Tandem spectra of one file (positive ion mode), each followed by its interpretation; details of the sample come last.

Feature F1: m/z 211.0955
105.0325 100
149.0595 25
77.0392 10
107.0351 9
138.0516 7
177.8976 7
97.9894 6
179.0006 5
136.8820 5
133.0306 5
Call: Ion formula probably C11H15O4+. This spectrum alone may not be enough to confirm it. Confidence 0.83. Retention time: 1.2 min.
Structure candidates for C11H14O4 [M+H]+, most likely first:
- 2-(2-Hydroxyethoxy)ethyl benzoate, O=C(OCCOCCO)c1ccccc1 (0.53)
- other (0.47)
Annotated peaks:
- 149.0595 C9H9O2+ (loss of C2H6O2)
- 105.0325 C7H5O+ (loss of C4H10O3)
- 77.0392 C6H5+ (loss of C5H10O4)

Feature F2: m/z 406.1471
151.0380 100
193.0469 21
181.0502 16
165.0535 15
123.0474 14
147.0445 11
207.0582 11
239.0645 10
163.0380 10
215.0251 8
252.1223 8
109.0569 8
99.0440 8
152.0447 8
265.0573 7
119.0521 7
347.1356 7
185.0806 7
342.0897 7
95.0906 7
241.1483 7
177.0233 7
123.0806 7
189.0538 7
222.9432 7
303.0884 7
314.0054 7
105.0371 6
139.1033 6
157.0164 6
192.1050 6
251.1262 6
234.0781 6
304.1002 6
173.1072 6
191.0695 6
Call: Low-mass fragments fit 173.1072 C11H13N2+, 152.0447 C6H6N3O2+, 123.0806 C8H11O+, 99.0440 C5H7O2+. No formula scored well. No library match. Retention time: 3.0 min.

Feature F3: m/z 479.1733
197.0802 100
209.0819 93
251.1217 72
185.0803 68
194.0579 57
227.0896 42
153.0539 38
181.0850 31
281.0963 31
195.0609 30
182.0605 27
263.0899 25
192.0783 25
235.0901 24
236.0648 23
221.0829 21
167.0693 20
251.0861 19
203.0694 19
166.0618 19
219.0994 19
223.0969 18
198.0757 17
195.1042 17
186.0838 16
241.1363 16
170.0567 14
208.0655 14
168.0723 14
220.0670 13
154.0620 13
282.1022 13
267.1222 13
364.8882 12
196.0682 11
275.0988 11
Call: [M+H]+ of C20H30O13; a weak lead is Kelampayoside A, COc1cc(OC2OC(COC3OCC(O)(CO)C3O)C(O)C(O)C2O)cc(OC)c1OC or something close to it. Retention time: 3.1 min.

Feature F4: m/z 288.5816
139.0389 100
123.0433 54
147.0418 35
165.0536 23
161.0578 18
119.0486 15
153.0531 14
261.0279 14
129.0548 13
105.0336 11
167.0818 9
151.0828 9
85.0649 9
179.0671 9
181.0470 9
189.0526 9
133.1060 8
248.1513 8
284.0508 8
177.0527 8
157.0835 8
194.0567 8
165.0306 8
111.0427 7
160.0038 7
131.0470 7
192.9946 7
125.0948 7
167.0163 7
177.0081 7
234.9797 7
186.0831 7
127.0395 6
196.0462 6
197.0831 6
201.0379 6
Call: Low-mass fragments fit 85.0649 C5H9O+. No formula scored well. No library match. Retention time: 3.1 min.

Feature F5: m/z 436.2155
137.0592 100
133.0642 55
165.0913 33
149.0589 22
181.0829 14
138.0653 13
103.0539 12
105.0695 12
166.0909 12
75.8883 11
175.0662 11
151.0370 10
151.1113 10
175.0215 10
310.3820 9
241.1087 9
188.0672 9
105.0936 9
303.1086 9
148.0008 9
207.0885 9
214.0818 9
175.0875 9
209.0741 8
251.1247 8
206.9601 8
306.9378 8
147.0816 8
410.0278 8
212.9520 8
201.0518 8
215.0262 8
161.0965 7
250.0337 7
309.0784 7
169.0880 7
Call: Ion formula probably C19H34NO10+. Confidence 0.58. Retention time: 3.1 min.
Structure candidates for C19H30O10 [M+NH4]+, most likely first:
- COc1cc(CCCO)ccc1OC(CO)COC1OC(CO)C(O)C(O)C1O (0.38)
- other (0.62)
Annotated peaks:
- 165.0913 C10H13O2+
- 161.0965 C11H13O+
- 151.1113 C10H15O+
- 149.0589 C9H9O2+
- 137.0592 C8H9O2+
- 133.0642 C9H9O+
- 105.0695 C8H9+
- 103.0539 C8H7+

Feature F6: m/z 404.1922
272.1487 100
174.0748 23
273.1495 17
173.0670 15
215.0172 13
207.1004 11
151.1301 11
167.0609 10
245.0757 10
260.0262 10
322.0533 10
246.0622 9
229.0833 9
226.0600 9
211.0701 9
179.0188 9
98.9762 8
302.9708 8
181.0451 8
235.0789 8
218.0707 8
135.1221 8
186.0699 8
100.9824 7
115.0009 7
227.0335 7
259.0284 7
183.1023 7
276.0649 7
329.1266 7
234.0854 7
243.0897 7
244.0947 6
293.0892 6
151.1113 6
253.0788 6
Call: C19H26N5O5+; most likely C19H25N5O5 as [M+H]+. No structure assigned. A better scan would help confirm this. Confidence 0.91. Retention time: 3.9 min.
Structure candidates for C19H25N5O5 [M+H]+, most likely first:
- CCCCCC(=O)Cc1cnc2c3ncn(C4OC(CO)C(O)C4O)c3ncn12 (in silico) (0.20)
- other (0.80)
Annotated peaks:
- 246.0622 C10H8N5O3+ (loss of C9H18O2)
- 243.0897 C17H11N2+ (loss of C2H15N3O5)
- 234.0854 C11H12N3O3+ (loss of C8H14N2O2)
- 227.0335 C13H7O4+ (loss of C6H19N5O)
- 226.0600 C12H8N3O2+ (loss of C7H18N2O3)
- 218.0707 C14H8N3+ (loss of C5H18N2O5)
- 211.0701 C9H11N2O4+ (loss of C10H15N3O)
- 207.1004 C12H15O3+ (loss of C7H11N5O2)
- 174.0748 C7H12NO4+
- 173.0670 C5H9N4O3+
- 167.0609 C11H7N2+
- 151.1113 C10H15O+

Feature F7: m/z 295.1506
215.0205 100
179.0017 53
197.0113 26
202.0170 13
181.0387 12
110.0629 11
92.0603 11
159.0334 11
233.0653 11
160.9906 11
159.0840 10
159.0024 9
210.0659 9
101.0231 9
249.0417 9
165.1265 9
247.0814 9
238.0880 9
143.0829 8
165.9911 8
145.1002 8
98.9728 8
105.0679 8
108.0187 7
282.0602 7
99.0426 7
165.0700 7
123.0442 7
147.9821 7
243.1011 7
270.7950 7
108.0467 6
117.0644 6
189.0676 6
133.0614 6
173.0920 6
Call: Low-mass fragments fit 145.1002 C11H13+, 108.0187 C4H2N3O+, 101.0231 C4H5O3+. No formula scored well. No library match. Retention time: 4.0 min.

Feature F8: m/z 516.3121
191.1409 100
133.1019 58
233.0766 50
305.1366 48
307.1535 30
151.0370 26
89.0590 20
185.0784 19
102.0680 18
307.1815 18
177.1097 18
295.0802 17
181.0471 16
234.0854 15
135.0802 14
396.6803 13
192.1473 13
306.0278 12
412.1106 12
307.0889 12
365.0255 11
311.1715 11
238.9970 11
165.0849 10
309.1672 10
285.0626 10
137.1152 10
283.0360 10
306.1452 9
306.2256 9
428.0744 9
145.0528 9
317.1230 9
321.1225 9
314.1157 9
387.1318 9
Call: Low-mass fragments fit 135.0802 C9H11O+, 89.0590 C4H9O2+. No formula scored well. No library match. Retention time: 4.1 min.

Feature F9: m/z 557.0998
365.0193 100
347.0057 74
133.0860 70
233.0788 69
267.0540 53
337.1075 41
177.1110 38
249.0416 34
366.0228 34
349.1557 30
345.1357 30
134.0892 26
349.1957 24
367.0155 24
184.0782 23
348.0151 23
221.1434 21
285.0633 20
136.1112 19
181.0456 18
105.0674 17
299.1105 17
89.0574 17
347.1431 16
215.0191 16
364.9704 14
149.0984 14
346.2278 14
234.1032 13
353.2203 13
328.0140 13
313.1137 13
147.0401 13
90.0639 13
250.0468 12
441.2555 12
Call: Low-mass fragments fit 136.1112 C9H14N+, 133.0860 C6H13O3+. No formula scored well. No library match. Retention time: 4.1 min.

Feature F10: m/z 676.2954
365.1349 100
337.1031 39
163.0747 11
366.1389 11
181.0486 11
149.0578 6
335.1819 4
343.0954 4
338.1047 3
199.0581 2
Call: Ion formula probably C34H46NO13+. This ion alone may not settle the call. Retention time: 4.4 min.

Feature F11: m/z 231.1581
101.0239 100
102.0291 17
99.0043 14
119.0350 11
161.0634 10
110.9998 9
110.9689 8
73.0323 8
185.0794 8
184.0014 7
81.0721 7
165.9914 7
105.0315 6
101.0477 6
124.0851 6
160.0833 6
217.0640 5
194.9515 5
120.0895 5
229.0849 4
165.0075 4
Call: C12H23O4+; most likely C12H22O4 as [M+H]+. No structure assigned. Confidence 0.84. Retention time: 6.6 min.
Structure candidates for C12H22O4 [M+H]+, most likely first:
- Dibutyl succinate, CCCCOC(=O)CCC(=O)OCCCC (0.38)
- 4-octoxy-4-oxobutanoic acid, CCCCCCCCOC(=O)CCC(=O)O (0.04)
- other (0.58)
Annotated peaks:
- 101.0239 C4H5O3+ (loss of C8H18O)

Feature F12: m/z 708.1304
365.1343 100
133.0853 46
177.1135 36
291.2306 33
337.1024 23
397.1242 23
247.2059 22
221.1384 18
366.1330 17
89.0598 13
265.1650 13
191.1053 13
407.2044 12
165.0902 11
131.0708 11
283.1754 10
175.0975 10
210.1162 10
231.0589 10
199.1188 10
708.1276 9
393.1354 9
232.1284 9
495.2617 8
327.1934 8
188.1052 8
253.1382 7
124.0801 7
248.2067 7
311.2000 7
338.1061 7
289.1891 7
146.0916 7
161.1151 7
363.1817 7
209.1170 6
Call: Low-mass fragments fit 146.0916 C5H12N3O2+, 89.0598 C4H9O2+. No formula scored well. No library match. Retention time: 6.7 min.

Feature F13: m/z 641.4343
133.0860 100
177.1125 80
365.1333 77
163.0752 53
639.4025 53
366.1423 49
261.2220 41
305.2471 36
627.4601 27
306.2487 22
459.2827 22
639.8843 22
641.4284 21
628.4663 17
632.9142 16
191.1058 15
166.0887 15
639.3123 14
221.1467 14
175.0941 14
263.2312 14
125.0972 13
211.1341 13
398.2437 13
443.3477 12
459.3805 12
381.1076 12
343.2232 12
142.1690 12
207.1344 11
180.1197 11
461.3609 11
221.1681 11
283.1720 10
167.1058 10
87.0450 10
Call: Low-mass fragments fit 133.0860 C6H13O3+. No formula scored well. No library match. Retention time: 7.2 min.

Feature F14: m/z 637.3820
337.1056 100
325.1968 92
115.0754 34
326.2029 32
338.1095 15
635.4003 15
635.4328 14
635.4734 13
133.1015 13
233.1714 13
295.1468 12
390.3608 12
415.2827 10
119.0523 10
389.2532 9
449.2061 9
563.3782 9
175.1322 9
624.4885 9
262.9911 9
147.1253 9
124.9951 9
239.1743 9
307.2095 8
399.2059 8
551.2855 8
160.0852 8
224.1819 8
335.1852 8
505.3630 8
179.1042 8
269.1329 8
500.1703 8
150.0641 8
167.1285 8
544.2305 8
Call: Low-mass fragments fit 167.1285 C8H15N4+, 133.1015 C10H13+, 115.0754 C6H11O2+. No formula scored well. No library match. Retention time: 8.6 min.

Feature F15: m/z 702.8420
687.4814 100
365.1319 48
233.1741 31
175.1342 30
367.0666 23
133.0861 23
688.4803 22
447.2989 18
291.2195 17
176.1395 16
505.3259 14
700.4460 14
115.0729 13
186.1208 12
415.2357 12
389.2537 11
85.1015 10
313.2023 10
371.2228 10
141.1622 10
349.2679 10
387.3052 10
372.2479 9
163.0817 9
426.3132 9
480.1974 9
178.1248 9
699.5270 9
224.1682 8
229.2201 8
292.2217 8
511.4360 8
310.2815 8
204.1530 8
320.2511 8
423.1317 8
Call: Low-mass fragments fit 133.0861 C6H13O3+, 85.1015 C6H13+. No formula scored well. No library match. Retention time: 8.8 min.

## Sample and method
Species: Homo sapiens
MS platform: maXis
Study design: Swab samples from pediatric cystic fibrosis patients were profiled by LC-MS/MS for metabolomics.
This injection: method: maXis LC-MS/MS; clinical group: pediatric cystic fibrosis
Data set: Pediatric CF samples
Keywords: Cystic fibrosis, pediatric
Repository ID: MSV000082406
